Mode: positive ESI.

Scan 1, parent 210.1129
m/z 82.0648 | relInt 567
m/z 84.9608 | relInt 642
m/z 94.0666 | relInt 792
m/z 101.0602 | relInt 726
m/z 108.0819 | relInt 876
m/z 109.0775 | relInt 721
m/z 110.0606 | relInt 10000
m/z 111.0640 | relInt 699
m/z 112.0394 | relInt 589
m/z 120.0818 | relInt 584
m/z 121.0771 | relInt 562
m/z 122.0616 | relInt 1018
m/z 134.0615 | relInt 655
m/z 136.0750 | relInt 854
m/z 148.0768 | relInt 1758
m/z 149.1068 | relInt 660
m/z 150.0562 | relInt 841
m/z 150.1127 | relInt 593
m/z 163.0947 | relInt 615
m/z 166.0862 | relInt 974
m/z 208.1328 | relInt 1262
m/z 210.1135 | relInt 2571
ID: Likely formula C11H15NO3 ([M+H]+, ion C11H16NO3+). Observed at 0.6 min.
Peak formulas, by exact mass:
- m/z 82.0648 C5H8N+
- m/z 101.0602 C5H9O2+
- m/z 108.0819 C7H10N+
- m/z 110.0606 C6H8NO+
- m/z 112.0394 C5H6NO2+ loss of C6H10O
- m/z 120.0818 C8H10N+ loss of C3H6O3
- m/z 134.0615 C8H8NO+ loss of C3H8O2
- m/z 148.0768 C9H10NO+ loss of C2H6O2
- m/z 150.0562 C8H8NO2+ loss of C3H8O
- m/z 166.0862 C9H12NO2+ loss of C2H4O
- m/z 210.1135 C11H16NO3+ precursor

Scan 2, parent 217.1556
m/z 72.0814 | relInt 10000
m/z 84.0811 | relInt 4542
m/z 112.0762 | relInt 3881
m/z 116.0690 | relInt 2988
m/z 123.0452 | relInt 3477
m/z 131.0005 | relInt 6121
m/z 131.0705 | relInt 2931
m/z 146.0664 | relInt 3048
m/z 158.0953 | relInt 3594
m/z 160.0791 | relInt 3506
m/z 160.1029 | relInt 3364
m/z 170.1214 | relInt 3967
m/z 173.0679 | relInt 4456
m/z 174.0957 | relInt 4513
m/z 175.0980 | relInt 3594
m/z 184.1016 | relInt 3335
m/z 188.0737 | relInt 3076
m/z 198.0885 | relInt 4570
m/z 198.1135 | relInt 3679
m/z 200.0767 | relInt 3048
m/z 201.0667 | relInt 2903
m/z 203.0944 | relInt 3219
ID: Ion formula probably C10H21N2O3+. A better scan would help confirm this. Observed at 0.6 min.

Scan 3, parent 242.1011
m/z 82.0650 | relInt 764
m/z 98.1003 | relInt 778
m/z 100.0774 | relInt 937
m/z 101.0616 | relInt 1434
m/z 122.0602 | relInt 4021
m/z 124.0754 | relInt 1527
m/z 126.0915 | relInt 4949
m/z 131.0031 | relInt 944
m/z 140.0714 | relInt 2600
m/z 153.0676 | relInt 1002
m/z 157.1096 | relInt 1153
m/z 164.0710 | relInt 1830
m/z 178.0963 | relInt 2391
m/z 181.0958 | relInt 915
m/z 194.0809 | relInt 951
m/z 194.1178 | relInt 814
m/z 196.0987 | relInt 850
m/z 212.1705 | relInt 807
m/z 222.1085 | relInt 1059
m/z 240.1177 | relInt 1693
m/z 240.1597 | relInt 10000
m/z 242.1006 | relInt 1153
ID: By mass alone: 126.0915 C7H12NO+, 122.0602 C7H8NO+, 82.0650 C5H8N+. Observed at 0.6 min.
